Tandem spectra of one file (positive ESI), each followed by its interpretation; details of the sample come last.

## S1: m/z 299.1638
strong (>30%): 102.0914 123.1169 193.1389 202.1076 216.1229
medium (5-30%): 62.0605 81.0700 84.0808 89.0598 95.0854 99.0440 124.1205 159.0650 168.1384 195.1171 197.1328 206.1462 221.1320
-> Composition C19H23O3+; not identified further. A better scan would help confirm this. Much of the strong signal is not assigned to this ion. Elutes at 2.5 min.

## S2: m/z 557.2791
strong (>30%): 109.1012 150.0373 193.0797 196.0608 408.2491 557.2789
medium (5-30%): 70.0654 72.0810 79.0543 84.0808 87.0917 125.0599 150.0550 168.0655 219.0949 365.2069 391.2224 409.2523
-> Formula candidates: C29H41N4O5S+ (100% of fragment height). By mass alone: 168.0655 C8H10NO3+, 125.0599 C7H9O2+, 109.1012 C8H13+, 87.0917 C4H11N2+, 84.0808 C5H10N+, 79.0543 C6H7+, 72.0810 C4H10N+, 70.0654 C4H8N+. Possible markers: 84.0808 (lysine or pipecolate immonium), 70.0654 (proline immonium). Elutes at 2.6 min.

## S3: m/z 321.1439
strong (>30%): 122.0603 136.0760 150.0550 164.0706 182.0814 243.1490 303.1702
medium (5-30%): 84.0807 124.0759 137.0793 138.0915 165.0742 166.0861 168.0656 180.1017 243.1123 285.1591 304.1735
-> Ion formula probably C16H21N2O5+. Confidence 0.67. Elutes at 2.6 min.
Peak assignments: 84.0807 C5H10N+; 122.0603 C7H8NO+ loss of C9H13NO4; 124.0759 C7H10NO+ loss of C9H11NO4; 136.0760 C8H10NO+ loss of C8H11NO4; 138.0915 C8H12NO+ loss of C8H9NO4; 150.0550 C8H8NO2+ loss of C8H13NO3; 164.0706 C9H10NO2+ loss of C7H11NO3; 166.0861 C9H12NO2+ loss of C7H9NO3; 168.0656 C8H10NO3+ loss of C8H11NO2; 180.1017 C10H14NO2+ loss of C6H7NO3; 182.0814 C9H12NO3+ loss of C7H9NO2; 243.1123 C14H15N2O2+ loss of C2H6O3; 243.1490 C15H19N2O+ loss of CH2O4

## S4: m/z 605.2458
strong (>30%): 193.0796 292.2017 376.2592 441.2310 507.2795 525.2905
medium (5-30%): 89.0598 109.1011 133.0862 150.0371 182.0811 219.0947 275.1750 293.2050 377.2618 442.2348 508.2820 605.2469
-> Ion C29H41N4O6S2+, likely [M+H]+ of C29H40N4O6S2; structure open. Likely class: Organic sulfuric acids and derivatives. Confidence 0.77. Elutes at 2.7 min.
Peak assignments: 109.1011 C8H13+; 150.0371 C8H8NS+; 182.0811 C9H12NO3+; 193.0796 C10H13N2S+; 219.0947 C12H15N2S+; 275.1750 C16H23N2O2+; 292.2017 C16H26N3O2+; 376.2592 C21H34N3O3+; 507.2795 C29H39N4O2S+ loss of H2O4S; 525.2905 C29H41N4O3S+ loss of SO3; 605.2469 C29H41N4O6S2+ (precursor)
Structure candidates for C29H40N4O6S2 [M+H]+, most likely first: CSc1ccccc1C(=N)N1CCN(CC2CCCCC2CN2C(=O)C3C4CCC(C4OS(=O)(=O)O)C3C2=O)CC1 (in silico), p=0.20; something else, p=0.80

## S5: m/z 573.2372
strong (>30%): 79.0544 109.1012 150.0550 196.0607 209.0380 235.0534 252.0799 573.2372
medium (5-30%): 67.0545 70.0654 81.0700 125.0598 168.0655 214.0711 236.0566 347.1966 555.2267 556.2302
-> Formula candidates: C36H33N2O5+ (89% of fragment height); C22H38N4NaO12+ (95% of fragment height). Mass differences fit H2O to 555.2267. By mass alone: 168.0655 C8H10NO3+, 125.0598 C7H9O2+, 109.1012 C8H13+, 81.0700 C6H9+, 79.0544 C6H7+, 70.0654 C4H8N+, 67.0545 C5H7+. Elutes at 2.7 min.

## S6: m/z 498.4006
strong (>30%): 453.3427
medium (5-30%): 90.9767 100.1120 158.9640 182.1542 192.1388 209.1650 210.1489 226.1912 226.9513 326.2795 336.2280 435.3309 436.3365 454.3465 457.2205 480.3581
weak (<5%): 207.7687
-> Ion formula probably C25H56NO8+. The call may need more than this one scan. Confidence 0.66. Elutes at 2.8 min.
Peak assignments: 182.1542 C11H20NO+; 192.1388 C12H18NO+; 210.1489 C12H20NO2+; 435.3309 C23H47O7+ loss of C2H9NO; 453.3427 C23H49O8+ loss of C2H7N

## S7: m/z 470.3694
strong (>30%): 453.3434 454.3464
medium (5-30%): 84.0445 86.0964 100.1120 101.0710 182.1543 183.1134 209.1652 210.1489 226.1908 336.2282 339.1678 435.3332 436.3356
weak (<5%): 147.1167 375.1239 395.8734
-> [M+NH4]+ of C24H44N4O4; best candidate, uncertain: O=C1CCCCC(=O)NCCCCCCNC(=O)CCCCC(=O)NCCCCCCN1. Likely class: Lactams. Confidence 0.64. Elutes at 2.8 min.
Peak assignments: 84.0445 C4H6NO+; 86.0964 C5H12N+; 100.1120 C6H14N+; 101.0710 C4H9N2O+; 147.1167 C11H15+; 182.1543 C11H20NO+; 183.1134 C9H15N2O2+; 209.1652 C12H21N2O+; 210.1489 C12H20NO2+; 226.1908 C12H24N3O+; 435.3332 C24H43N4O3+ loss of H2O + NH3; 453.3434 C24H45N4O4+ loss of NH3
Structure candidates for C24H44N4O4 [M+NH4]+, most likely first: O=C1CCCCC(=O)NCCCCCCNC(=O)CCCCC(=O)NCCCCCCN1, p=0.64; something else, p=0.36

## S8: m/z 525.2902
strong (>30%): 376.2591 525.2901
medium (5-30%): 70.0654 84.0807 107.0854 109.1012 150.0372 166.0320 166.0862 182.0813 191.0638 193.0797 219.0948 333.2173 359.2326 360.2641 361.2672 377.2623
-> By mass alone: 109.1012 C8H13+, 107.0854 C8H11+, 84.0807 C5H10N+, 70.0654 C4H8N+. Elutes at 2.8 min.

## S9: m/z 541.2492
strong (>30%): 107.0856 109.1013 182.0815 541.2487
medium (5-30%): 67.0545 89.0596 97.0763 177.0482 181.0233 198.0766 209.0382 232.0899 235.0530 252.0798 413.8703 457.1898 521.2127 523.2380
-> Mass differences fit H2O to 523.2380. By mass alone: 109.1013 C8H13+, 107.0856 C8H11+, 97.0763 C5H9N2+, 89.0596 C4H9O2+, 67.0545 C5H7+. Possible markers: 89.0596 (polyethylene glycol unit). Elutes at 2.9 min.

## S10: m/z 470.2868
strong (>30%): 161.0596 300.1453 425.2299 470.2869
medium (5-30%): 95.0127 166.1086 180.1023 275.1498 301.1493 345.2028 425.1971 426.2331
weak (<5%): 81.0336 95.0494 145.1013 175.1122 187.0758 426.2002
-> Mass differences fit C2H7N to 425.2299. By mass alone: 166.1086 C7H12N5+, 95.0127 C5H3O2+. Elutes at 3.0 min.

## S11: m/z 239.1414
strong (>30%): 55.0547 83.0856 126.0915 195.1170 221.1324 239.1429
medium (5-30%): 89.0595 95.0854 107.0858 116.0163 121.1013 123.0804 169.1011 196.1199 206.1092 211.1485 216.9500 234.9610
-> Formula candidates: C9H23N2O3S+ (76% of fragment height). By mass alone: 169.1011 C13H13+, 123.0804 C8H11O+, 121.1013 C9H13+, 107.0858 C8H11+, 95.0854 C7H11+, 89.0595 C4H9O2+, 83.0856 C6H11+, 55.0547 C4H7+. Elutes at 3.0 min.

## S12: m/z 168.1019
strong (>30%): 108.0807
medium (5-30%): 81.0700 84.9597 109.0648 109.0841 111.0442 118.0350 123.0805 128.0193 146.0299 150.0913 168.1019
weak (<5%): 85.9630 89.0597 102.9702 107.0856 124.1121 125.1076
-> Ion C9H14NO2+, likely [M+H]+ of C9H13NO2; structure open. Confidence 0.90. Elutes at 3.1 min.
Peak assignments: 81.0700 C6H9+ loss of C3H5NO2; 108.0807 C7H10N+ loss of C2H4O2; 109.0648 C7H9O+ loss of C2H5NO; 111.0442 C6H7O2+ loss of C3H7N; 123.0805 C8H11O+ loss of CH3NO; 124.1121 C8H14N+ loss of CO2; 150.0913 C9H12NO+ loss of H2O; 168.1019 C9H14NO2+ (precursor)

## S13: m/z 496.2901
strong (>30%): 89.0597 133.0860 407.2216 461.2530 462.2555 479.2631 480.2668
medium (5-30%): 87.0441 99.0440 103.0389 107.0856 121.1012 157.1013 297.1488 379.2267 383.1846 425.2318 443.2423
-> Ion C26H42NO8+, likely [M+NH4]+ of C26H38O8; structure open. Confidence 0.80. Elutes at 3.2 min.
Peak assignments: 87.0441 C4H7O2+; 89.0597 C4H9O2+; 99.0440 C5H7O2+; 103.0389 C4H7O3+; 107.0856 C8H11+; 121.1012 C9H13+; 133.0860 C6H13O3+; 157.1013 C12H13+; 379.2267 C25H31O3+ loss of CH11NO5; 383.1846 C23H27O5+ loss of C3H15NO3; 407.2216 C26H31O4+ loss of H11NO4; 425.2318 C26H33O5+ loss of H9NO3; 443.2423 C26H35O6+ loss of 2 H2O + NH3; 461.2530 C26H37O7+ loss of H2O + NH3; 479.2631 C26H39O8+ loss of NH3

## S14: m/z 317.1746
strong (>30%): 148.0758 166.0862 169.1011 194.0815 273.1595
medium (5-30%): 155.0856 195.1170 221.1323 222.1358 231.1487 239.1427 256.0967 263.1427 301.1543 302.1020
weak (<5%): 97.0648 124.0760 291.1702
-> Composition C19H25O4+; not identified further. A better scan would help confirm this. Much of the strong signal is not assigned to this ion. Elutes at 3.2 min.

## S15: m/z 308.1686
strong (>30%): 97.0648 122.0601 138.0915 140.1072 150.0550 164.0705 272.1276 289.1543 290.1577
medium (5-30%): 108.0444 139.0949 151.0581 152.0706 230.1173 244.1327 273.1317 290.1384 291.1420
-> Ion formula probably C16H23N2O4+. The selected precursor is its M+1 isotope peak. Confidence 0.89. Elutes at 3.2 min.

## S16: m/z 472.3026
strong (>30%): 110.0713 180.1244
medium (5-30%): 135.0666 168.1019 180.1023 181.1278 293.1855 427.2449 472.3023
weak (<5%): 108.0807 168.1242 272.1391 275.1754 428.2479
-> Mass differences fit C2H7N to 427.2449. By mass alone: 135.0666 C6H7N4+, 110.0713 C5H8N3+. Possible markers: 110.0713 (histidine immonium). Elutes at 3.2 min.

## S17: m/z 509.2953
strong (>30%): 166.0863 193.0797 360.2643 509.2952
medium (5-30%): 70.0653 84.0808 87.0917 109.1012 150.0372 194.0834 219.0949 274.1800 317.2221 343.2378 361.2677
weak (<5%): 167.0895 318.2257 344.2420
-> By mass alone: 109.1012 C8H13+, 87.0917 C4H11N2+, 84.0808 C5H10N+, 70.0653 C4H8N+. Elutes at 3.2 min.

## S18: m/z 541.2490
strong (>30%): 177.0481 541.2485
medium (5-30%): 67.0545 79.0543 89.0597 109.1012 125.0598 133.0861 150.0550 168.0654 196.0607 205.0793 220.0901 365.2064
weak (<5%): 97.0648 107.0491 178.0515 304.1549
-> By mass alone: 168.0654 C8H10NO3+, 133.0861 C6H13O3+, 125.0598 C7H9O2+, 109.1012 C8H13+, 107.0491 C7H7O+, 97.0648 C6H9O+, 89.0597 C4H9O2+, 79.0543 C6H7+, 67.0545 C5H7+. Possible markers: 89.0597 (polyethylene glycol unit). Elutes at 3.3 min.

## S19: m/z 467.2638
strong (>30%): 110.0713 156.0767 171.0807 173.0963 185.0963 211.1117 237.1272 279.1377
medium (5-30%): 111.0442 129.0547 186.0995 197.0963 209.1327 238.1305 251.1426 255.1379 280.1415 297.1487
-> Ion formula probably C25H39O8+. Confidence 0.50. Elutes at 3.3 min.
Peak assignments: 111.0442 C6H7O2+; 129.0547 C6H9O3+; 171.0807 C12H11O+; 173.0963 C12H13O+; 185.0963 C13H13O+; 197.0963 C14H13O+; 209.1327 C16H17+; 211.1117 C15H15O+; 237.1272 C17H17O+; 251.1426 C18H19O+; 255.1379 C17H19O2+

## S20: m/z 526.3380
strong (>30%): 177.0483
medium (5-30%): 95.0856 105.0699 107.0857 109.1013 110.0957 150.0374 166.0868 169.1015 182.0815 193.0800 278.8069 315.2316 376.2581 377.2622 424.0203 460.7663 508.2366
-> Ion formula probably C28H48NO8+. Elutes at 3.5 min.

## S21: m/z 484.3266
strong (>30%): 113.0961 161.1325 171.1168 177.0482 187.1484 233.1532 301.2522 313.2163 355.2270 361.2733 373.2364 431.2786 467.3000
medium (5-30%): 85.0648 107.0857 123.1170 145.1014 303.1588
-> Ion formula probably C26H46NO7+. Confidence 0.77. Elutes at 3.5 min.
Peak assignments: 85.0648 C5H9O+; 107.0857 C8H11+; 113.0961 C7H13O+; 123.1170 C9H15+; 145.1014 C11H13+; 161.1325 C12H17+; 171.1168 C13H15+; 187.1484 C14H19+; 233.1532 C15H21O2+; 301.2522 C21H33O+ loss of C5H13NO6; 355.2270 C23H31O3+ loss of C3H15NO4; 361.2733 C23H37O3+ loss of C3H9NO4; 373.2364 C23H33O4+ loss of C3H13NO3; 431.2786 C26H39O5+ loss of 2 H2O + NH3; 467.3000 C26H43O7+ loss of NH3

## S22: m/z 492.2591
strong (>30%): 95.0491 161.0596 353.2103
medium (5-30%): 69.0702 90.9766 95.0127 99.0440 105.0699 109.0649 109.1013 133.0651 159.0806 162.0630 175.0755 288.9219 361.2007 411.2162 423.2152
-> Ion formula probably C26H38NO8+. Confidence 0.87. Elutes at 3.6 min.
Peak assignments: 69.0702 C5H9+; 95.0127 C5H3O2+; 95.0491 C6H7O+; 99.0440 C5H7O2+; 105.0699 C8H9+; 109.0649 C7H9O+; 109.1013 C8H13+; 133.0651 C9H9O+; 159.0806 C11H11O+; 161.0596 C10H9O2+; 175.0755 C11H11O2+; 353.2103 C23H29O3+ loss of C3H9NO5; 361.2007 C21H29O5+ loss of C5H9NO3; 411.2162 C25H31O5+ loss of CH7NO3
Structure candidates for C26H34O8 [M+NH4]+, most likely first: CC1(C)OC2CC(=O)OCC23C1CC(=O)C1(C)C3CCC2(C)C(C3CCOC3)OC(=O)C3OC321, p=0.14; CC(=O)OC(CC1CCC(=O)OC1(C)C)C1(C)CCCC2(C)C(c3ccoc3)OC(=O)C3OC312, p=0.11; CC1(C)OC(=O)CC(O)C2(C)C1CC(O)C1(C)C2CCC2(C)C(c3ccoc3)OC(=O)C3OC321, p=0.05; something else, p=0.70

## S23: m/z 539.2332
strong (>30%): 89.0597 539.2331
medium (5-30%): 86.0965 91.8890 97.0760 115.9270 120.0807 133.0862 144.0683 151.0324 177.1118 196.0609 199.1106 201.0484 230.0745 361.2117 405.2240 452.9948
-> By mass alone: 133.0862 C6H13O3+, 120.0807 C8H10N+, 97.0760 C5H9N2+, 89.0597 C4H9O2+, 86.0965 C5H12N+. Possible markers: 133.0862 (polyethylene glycol unit), 120.0807 (phenylalanine immonium), 89.0597 (polyethylene glycol unit). Elutes at 3.6 min.

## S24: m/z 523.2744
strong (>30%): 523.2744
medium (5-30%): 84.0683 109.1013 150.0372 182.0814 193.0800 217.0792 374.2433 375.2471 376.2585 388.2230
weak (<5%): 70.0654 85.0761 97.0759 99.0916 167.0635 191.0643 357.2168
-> By mass alone: 109.1013 C8H13+, 99.0916 C5H11N2+, 97.0759 C5H9N2+, 85.0761 C4H9N2+, 70.0654 C4H8N+. Elutes at 3.7 min.

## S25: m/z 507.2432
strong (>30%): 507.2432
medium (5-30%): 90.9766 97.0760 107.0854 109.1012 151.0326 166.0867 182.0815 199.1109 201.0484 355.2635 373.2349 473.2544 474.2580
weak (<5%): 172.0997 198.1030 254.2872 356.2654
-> By mass alone: 166.0867 C9H12NO2+, 109.1012 C8H13+, 107.0854 C8H11+, 97.0760 C5H9N2+. Elutes at 3.7 min.

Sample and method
Source: Homo sapiens
Acquired on: Q Exactive
Preparation in this study: Stool extracts, untargeted LC-MS/MS on a Q Exactive, positive mode, 2 µL injection; samples run in two plates with blanks and QC mixes.
Sample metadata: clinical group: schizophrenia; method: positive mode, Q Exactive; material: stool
Data set: Schizophrenia and aging study
Keywords: Metabolomics, Stool, LC/MS
MassIVE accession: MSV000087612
